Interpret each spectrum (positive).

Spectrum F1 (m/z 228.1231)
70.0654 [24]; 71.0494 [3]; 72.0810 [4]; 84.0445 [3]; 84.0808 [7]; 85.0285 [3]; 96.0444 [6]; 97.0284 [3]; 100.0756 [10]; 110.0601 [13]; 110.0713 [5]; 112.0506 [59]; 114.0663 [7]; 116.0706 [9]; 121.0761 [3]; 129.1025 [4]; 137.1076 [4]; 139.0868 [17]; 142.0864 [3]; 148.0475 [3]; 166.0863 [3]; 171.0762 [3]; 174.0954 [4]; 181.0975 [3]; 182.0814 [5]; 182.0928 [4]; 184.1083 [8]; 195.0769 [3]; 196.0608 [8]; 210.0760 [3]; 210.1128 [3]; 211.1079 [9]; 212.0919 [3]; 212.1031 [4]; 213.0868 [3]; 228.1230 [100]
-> Best ion formula, uncertain: C11H18NO4+. This scan alone may not settle the call. tR 15 s.

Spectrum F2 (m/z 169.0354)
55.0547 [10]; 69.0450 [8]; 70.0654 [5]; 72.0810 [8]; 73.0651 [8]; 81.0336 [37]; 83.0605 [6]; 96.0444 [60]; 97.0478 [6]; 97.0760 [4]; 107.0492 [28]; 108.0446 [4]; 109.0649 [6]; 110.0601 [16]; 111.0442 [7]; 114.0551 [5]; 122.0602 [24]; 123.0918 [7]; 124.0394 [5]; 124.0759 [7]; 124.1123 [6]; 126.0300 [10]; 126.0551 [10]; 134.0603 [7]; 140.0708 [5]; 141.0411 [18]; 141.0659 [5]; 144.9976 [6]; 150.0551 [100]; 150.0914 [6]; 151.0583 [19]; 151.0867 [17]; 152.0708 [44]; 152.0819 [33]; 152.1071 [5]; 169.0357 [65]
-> C5H5N4O3+; most likely C5H4N4O3 as [M+H]+. No structure assigned. tR 20 s.

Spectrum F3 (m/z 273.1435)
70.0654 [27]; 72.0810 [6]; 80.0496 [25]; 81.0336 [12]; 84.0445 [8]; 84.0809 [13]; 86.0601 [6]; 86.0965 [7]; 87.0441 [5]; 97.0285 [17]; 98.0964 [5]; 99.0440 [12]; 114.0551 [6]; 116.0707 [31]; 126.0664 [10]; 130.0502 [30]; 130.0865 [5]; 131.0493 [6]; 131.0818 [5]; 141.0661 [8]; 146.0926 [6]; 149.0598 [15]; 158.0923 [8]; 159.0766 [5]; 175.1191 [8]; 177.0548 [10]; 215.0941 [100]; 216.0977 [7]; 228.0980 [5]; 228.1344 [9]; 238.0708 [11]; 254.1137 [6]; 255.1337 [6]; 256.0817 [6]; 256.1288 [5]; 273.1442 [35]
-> Best ion formula, uncertain: C12H21N2O5+. This scan alone may not settle the call. tR 20 s.
Peak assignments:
70.0654 C4H8N+
72.0810 C4H10N+
80.0496 C5H6N+
81.0336 C5H5O+
84.0445 C4H6NO+
84.0809 C5H10N+
86.0601 C4H8NO+
86.0965 C5H12N+
87.0441 C4H7O2+
97.0285 C5H5O2+
98.0964 C6H12N+
99.0440 C5H7O2+
114.0551 C5H8NO2+
116.0707 C5H10NO2+
130.0502 C5H8NO3+
130.0865 C6H12NO2+
131.0493 C9H7O+
131.0818 C5H11N2O2+
141.0661 C6H9N2O2+
149.0598 C9H9O2+
159.0766 C6H11N2O3+
177.0548 C10H9O3+ (C2H12N2O2 lost)
255.1337 C12H19N2O4+ (H2O lost)
273.1442 C12H21N2O5+ (precursor)
